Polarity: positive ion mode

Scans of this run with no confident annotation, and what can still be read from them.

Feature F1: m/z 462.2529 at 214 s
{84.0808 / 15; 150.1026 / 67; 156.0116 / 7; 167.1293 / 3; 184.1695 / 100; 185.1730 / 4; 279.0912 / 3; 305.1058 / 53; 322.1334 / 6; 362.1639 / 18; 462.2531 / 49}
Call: Low-mass fragments fit 150.1026 C8H12N3+, 84.0808 C5H10N+. Candidate ion formulas, none certain: C23H36N5O3S+ (80% of fragment height). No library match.

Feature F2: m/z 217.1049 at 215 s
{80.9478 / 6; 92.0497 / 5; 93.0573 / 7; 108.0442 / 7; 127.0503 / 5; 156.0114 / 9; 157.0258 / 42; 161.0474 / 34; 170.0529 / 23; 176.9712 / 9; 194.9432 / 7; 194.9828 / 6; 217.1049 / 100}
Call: Low-mass fragments fit 108.0442 C6H6NO+, 92.0497 C6H6N+. No confident formula. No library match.

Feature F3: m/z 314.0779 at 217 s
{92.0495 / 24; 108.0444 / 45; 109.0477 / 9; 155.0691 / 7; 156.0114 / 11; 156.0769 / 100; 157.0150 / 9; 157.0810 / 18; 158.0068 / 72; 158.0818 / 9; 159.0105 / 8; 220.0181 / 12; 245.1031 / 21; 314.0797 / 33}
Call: Low-mass fragments fit 158.0818 C7H12NO3+, 156.0769 C6H10N3O2+, 108.0444 C6H6NO+, 92.0495 C6H6N+. No confident formula. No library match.
